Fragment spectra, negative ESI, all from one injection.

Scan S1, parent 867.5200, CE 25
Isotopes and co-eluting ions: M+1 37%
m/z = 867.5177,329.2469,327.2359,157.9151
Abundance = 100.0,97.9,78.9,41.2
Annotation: Tentative composition C50H76O10P-. A better scan would help confirm this. It comes off at 7.2 min.

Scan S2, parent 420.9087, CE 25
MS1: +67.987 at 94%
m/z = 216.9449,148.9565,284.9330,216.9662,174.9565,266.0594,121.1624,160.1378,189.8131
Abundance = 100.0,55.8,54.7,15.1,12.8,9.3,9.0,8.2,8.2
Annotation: Reads as inorganic or metal-containing ion. (p = 0.80). It comes off at 7.2 min.

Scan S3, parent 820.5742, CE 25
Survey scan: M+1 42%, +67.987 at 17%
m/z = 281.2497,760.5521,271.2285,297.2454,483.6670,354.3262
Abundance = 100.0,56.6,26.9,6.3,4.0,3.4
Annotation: A weak lead: PC 34:1;O, C42H82NO9P, [M+HCOO]-. (p = 0.97). It comes off at 7.2 min.
Annotated peaks: m/z 760.5521 C41H79NO9P- (C2H4O2 lost); m/z 297.2454 C18H33O3-; m/z 281.2497 C18H33O2-; m/z 271.2285 C16H31O3-

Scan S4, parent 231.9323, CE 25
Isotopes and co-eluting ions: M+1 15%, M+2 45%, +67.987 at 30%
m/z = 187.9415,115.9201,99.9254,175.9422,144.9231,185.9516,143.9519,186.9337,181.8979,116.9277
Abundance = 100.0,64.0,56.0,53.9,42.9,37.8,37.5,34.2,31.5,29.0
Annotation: Reads as inorganic or metal-containing ion. (p = 0.80). It comes off at 7.2 min.

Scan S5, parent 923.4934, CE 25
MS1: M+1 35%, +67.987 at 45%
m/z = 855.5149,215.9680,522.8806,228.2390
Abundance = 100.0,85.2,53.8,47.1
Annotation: Tentative composition C46H77NaO15P-. This ion alone may not settle the call. It comes off at 7.2 min.

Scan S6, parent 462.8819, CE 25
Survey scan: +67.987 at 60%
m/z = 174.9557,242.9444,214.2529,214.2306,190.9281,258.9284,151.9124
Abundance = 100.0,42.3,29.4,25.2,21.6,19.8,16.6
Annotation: Reads as inorganic or metal-containing ion. (p = 0.80). It comes off at 7.2 min.

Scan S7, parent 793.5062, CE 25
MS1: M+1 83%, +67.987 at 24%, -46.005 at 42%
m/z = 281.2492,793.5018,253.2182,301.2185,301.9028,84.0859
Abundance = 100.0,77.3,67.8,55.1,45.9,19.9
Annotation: Tentative composition C44H74O10P-. Likely class: Glycerophospholipids. (p = 0.90). It comes off at 7.2 min.
Annotated peaks: m/z 793.5018 precursor; m/z 301.2185 C20H29O2-; m/z 281.2492 C18H33O2-; m/z 253.2182 C16H29O2-

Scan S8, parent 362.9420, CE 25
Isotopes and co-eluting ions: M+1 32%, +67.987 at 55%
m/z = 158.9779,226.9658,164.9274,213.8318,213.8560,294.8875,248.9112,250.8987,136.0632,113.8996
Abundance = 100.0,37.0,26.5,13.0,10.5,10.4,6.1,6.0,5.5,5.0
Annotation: Reads as inorganic or metal-containing ion. (p = 0.80). It comes off at 7.1 min.

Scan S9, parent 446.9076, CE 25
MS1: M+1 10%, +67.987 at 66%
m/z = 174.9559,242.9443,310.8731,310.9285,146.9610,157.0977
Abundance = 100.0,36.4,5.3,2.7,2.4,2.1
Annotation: Reads as inorganic or metal-containing ion. (p = 0.80). It comes off at 7.2 min.

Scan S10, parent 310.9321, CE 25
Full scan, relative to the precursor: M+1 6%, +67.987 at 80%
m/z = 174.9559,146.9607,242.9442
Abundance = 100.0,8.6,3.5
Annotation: Reads as inorganic or metal-containing ion. (p = 0.80). It comes off at 7.1 min.

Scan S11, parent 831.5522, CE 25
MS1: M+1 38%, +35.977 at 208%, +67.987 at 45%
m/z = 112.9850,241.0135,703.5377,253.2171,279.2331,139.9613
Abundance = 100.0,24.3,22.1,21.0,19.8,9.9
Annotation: Tentative composition C41H81N2NaO11P-. This ion alone may not settle the call. (p = 0.60). It comes off at 7.2 min.
Annotated peaks: m/z 279.2331 C18H31O2-; m/z 253.2171 C16H29O2-; m/z 112.9850 C2H2NaO4-

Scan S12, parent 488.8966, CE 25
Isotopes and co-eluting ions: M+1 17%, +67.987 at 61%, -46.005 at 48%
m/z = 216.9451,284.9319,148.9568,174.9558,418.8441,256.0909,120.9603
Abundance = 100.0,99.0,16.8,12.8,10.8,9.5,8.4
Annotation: Reads as inorganic or metal-containing ion. (p = 0.80). It comes off at 7.2 min.

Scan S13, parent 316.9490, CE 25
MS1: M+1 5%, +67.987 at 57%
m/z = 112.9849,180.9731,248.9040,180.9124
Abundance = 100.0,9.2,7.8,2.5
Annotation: Reads as inorganic or metal-containing ion. (p = 0.80). It comes off at 7.2 min.

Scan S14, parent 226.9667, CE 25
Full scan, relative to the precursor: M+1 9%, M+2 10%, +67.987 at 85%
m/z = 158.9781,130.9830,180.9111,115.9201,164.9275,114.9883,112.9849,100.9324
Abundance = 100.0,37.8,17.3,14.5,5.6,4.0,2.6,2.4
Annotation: Reads as inorganic or metal-containing ion. (p = 0.80). It comes off at 7.1 min.

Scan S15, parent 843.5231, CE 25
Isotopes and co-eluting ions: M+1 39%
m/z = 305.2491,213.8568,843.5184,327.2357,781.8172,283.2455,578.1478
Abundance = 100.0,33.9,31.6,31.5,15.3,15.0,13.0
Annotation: The ion is C48H76O10P-. A better scan would help confirm this. It comes off at 7.1 min.

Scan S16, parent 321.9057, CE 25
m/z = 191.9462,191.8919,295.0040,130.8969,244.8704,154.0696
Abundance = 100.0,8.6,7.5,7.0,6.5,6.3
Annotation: Reads as inorganic or metal-containing ion. (p = 0.65). It comes off at 7.2 min.

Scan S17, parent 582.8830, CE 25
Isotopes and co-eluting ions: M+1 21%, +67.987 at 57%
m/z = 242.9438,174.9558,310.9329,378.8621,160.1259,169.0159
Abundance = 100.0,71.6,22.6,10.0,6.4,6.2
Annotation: Reads as inorganic or metal-containing ion. (p = 0.80). It comes off at 7.1 min.

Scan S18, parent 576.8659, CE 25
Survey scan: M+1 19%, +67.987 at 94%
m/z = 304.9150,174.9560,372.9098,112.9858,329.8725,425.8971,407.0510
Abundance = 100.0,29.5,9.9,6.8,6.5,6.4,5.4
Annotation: Reads as inorganic or metal-containing ion. (p = 0.80). It comes off at 7.2 min.

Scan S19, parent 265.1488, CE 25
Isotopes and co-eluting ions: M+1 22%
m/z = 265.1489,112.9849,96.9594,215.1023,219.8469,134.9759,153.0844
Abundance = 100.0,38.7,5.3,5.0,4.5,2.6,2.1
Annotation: Tentative composition C12H25O4S-. It comes off at 7.2 min.

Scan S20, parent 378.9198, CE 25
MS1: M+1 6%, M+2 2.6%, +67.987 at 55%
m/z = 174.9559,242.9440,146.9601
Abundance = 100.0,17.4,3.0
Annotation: Reads as inorganic or metal-containing ion. (p = 0.80). It comes off at 7.2 min.

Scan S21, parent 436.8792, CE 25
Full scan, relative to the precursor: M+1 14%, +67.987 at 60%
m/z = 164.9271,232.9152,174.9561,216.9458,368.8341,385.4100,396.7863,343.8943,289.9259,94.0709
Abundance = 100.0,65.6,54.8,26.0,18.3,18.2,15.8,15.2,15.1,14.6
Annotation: Reads as inorganic or metal-containing ion. (p = 0.80). It comes off at 7.1 min.

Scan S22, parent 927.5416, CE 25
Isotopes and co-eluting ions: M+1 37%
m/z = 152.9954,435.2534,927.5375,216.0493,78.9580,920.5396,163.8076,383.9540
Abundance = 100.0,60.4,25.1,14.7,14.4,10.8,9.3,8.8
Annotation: [M-H]- of C45H86O15P2; a weak lead is CCCCCCCCC=CCCCCCCCC(=O)OCC(O)COP(=O)(O)OCC(O)COP(=O)(O)OCC(O)COC(=O)CCCCCCCC=CCCCCCCCC or something close to it. (p = 0.52). It comes off at 7.2 min.
Candidates for C45H86O15P2 [M-H]-, with the chance of each: CCCCCCCCC=CCCCCCCCC(=O)OCC(O)COP(=O)(O)OCC(O)COP(=O)(O)OCC(O)COC(=O)CCCCCCCC=CCCCCCCCC (0.52); something else (0.48)
Annotated peaks: m/z 927.5375 precursor; m/z 435.2534 C21H40O7P-; m/z 152.9954 C3H6O5P-

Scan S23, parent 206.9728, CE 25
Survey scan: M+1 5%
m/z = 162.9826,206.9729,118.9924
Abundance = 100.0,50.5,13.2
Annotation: Reads as inorganic or metal-containing ion. A better scan would help confirm this. (p = 0.78). It comes off at 7.2 min.

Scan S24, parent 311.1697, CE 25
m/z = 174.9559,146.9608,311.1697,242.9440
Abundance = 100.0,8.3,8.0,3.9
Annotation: Tentative composition C17H27O3S-. The call may need more than this one scan. Some main peaks are unassigned, so the spectrum may be mixed. The spectrum may be mixed. It comes off at 7.2 min.

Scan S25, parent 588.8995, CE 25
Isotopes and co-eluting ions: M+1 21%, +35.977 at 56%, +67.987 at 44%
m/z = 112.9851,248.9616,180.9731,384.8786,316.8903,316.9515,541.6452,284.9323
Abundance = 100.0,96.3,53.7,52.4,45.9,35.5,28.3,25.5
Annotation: Reads as inorganic or metal-containing ion. (p = 0.80). It comes off at 7.1 min.

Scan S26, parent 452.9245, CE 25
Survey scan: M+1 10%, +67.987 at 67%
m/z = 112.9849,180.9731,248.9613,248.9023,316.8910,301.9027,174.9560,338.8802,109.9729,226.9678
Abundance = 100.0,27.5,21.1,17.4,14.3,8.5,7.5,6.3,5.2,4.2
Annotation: Reads as inorganic or metal-containing ion. (p = 0.80). It comes off at 7.1 min.

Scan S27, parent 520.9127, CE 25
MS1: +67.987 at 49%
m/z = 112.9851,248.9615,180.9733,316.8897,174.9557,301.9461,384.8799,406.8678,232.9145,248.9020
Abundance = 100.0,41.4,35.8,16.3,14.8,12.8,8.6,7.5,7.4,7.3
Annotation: Reads as inorganic or metal-containing ion. (p = 0.80). It comes off at 7.2 min.

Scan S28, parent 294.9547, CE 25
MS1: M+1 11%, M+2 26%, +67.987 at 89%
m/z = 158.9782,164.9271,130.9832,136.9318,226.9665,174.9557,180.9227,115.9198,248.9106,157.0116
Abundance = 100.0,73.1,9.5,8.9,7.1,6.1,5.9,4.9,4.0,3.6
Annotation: Reads as inorganic or metal-containing ion. (p = 0.80). It comes off at 7.2 min.

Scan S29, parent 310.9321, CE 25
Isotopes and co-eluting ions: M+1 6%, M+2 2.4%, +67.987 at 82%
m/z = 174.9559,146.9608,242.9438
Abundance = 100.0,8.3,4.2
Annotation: Reads as inorganic or metal-containing ion. (p = 0.80). It comes off at 7.2 min.

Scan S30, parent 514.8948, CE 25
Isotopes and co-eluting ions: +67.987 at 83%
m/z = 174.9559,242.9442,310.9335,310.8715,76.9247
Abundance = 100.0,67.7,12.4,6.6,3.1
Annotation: Reads as inorganic or metal-containing ion. (p = 0.80). It comes off at 7.2 min.

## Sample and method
Organism: Homo sapiens
Acquired on: ABI Sciex 6600 TripleTOF
Study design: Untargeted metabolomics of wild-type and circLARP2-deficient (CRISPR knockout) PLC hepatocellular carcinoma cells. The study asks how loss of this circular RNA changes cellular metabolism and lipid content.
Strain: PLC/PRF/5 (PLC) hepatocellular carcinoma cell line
Material: Cultured cells
Genotype: wild type
This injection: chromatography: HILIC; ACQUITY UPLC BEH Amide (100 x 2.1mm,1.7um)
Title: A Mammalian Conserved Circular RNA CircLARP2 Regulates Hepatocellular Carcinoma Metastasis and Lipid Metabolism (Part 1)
